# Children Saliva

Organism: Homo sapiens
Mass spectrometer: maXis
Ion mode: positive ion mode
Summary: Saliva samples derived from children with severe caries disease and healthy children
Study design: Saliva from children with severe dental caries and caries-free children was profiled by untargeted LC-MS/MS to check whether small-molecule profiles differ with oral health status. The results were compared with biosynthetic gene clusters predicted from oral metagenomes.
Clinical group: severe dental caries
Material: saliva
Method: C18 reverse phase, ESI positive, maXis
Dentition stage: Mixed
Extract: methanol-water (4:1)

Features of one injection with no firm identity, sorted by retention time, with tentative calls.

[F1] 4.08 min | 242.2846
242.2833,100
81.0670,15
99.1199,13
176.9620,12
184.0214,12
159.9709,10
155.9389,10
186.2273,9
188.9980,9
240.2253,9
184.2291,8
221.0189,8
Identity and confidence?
Best ion formula, uncertain: C16H36N+.

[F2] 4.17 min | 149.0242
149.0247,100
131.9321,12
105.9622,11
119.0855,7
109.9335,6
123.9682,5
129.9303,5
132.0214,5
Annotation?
Best ion formula, uncertain: C8H5O3+. May be an in-source fragment.

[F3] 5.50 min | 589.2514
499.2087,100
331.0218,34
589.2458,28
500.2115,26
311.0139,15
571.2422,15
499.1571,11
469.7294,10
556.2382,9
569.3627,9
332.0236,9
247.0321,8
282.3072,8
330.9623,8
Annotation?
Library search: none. Tentative formulas, best first: C28H37N4O10+, score 0.13. Precursor loses H2O to 571.2422.

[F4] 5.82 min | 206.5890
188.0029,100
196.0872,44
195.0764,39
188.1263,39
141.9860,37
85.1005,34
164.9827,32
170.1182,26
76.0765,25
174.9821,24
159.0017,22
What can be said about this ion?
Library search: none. Formula: undetermined.

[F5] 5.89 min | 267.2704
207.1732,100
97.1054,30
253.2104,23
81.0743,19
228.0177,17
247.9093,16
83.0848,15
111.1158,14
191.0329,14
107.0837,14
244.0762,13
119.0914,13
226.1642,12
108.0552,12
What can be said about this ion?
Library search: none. Formula: undetermined.

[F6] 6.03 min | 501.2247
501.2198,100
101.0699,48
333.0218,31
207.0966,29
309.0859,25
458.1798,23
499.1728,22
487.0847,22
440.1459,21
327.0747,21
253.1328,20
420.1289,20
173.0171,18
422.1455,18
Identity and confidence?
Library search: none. Formula: undetermined. Low-mass fragments fit 101.0699 C4H9N2O+.

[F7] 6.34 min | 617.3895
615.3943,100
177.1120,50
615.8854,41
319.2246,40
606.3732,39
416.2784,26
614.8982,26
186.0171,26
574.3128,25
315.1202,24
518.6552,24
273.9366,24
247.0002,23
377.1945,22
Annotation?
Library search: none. Formula: undetermined.

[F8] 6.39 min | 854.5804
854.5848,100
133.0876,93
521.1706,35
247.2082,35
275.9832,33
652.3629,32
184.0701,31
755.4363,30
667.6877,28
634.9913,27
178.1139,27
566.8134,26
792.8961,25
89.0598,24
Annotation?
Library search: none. Formula: undetermined. Low-mass fragments fit 89.0598 C4H9O2+. Often a marker: 89.0598 (polyethylene glycol unit); isomers are possible.

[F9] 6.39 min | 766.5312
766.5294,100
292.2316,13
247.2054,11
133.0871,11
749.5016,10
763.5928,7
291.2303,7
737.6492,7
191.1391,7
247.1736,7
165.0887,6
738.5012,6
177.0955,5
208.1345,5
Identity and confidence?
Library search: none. Formula: undetermined. Precursor loses NH3 to 749.5016, C2H4 to 738.5012.

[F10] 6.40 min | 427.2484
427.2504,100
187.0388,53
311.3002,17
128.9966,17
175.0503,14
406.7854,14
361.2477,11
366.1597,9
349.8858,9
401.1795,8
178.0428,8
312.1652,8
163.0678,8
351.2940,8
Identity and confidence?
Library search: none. Formula: undetermined.

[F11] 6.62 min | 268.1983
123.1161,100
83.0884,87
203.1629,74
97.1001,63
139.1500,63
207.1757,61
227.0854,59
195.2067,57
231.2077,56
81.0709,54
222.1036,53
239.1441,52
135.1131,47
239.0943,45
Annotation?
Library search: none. Formula: undetermined. Low-mass fragments fit 97.1001 C7H13+.

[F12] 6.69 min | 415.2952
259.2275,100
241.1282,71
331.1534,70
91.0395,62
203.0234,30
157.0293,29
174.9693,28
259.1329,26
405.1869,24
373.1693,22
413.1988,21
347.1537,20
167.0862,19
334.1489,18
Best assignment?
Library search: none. Formula: undetermined. Low-mass fragments fit 91.0395 C3H7O3+.

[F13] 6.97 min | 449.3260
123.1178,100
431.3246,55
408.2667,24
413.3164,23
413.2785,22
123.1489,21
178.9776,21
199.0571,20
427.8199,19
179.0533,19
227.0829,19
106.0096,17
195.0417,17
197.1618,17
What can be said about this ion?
Best ion formula, uncertain: C27H45O5+. Some main peaks are unassigned, so the spectrum may be mixed.

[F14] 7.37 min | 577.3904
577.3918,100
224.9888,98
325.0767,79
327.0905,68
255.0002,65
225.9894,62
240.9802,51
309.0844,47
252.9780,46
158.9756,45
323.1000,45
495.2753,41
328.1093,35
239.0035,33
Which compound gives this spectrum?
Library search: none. Formula: undetermined.

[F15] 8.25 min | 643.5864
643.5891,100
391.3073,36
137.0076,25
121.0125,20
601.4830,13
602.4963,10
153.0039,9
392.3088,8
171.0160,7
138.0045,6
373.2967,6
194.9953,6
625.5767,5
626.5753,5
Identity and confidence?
Best ion formula, uncertain: C39H79O6+. This scan alone may not settle the call. Estimated probability 0.76.
Fragment ions: 121.0125 C3H5O5+; 137.0076 C3H5O6+; 373.2967 C21H41O5+; 391.3073 C21H43O6+; 625.5767 C39H77O5+ (loss of H2O); 643.5891 precursor

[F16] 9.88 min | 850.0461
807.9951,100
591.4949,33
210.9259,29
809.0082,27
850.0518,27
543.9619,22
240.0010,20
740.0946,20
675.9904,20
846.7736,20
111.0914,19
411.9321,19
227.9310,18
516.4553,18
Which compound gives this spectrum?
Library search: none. Formula: undetermined. Precursor loses C3H6 to 807.9951. Low-mass fragments fit 111.0914 C6H11N2+.
